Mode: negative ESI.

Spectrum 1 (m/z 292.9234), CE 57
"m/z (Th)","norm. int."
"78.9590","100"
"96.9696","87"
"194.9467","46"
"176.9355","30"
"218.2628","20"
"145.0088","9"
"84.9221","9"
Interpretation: Reads as inorganic or metal-containing ion. It comes off at 575 s.

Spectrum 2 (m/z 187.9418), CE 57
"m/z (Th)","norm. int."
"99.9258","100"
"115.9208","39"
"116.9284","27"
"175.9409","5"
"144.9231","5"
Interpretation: Reads as inorganic or metal-containing ion. It comes off at 576 s.

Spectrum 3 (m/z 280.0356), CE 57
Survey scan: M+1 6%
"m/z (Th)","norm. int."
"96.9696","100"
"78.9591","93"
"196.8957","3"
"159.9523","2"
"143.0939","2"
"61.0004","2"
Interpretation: Candidate ion formulas, none certain: C5H16NO8P2- 0.83. Under C5H16NO8P2-: fragments: 96.9696 H2O4P-, 78.9591 O3P-. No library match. It comes off at 576 s.

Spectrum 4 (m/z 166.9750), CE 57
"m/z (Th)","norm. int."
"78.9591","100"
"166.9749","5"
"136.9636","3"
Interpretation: Reads as inorganic or metal-containing ion. It comes off at 577 s.

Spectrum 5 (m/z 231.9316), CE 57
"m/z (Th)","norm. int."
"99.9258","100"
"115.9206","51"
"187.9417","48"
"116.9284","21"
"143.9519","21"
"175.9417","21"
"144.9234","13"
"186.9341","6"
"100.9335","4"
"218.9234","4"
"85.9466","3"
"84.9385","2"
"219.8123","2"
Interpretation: Reads as inorganic or metal-containing ion. It comes off at 577 s.

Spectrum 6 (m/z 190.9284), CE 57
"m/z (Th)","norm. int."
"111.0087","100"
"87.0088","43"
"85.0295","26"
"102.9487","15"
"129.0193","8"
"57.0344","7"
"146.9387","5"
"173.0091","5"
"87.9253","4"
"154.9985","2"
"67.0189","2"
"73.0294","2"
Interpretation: Reads as inorganic or metal-containing ion. The spectrum may be mixed. It comes off at 578 s.

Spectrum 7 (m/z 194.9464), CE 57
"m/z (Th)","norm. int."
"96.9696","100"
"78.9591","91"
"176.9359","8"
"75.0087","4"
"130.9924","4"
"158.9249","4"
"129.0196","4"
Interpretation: Reads as inorganic or metal-containing ion. It comes off at 580 s.

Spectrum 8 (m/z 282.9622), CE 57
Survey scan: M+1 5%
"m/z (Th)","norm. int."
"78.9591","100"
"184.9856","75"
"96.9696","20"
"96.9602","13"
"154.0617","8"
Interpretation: Reads as inorganic or metal-containing ion. A better scan would help confirm this. It comes off at 580 s.

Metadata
Species: Homo sapiens; Rickettsia parkeri
MS platform: Thermo Q Exactive HF hybrid Orbitrap
Treatment: Rickettsia parkeri infection
Strain: A549
Time: 4 days
Material: A549 cells
Sample metadata: genotype: Rickettsia parkeri & human
Data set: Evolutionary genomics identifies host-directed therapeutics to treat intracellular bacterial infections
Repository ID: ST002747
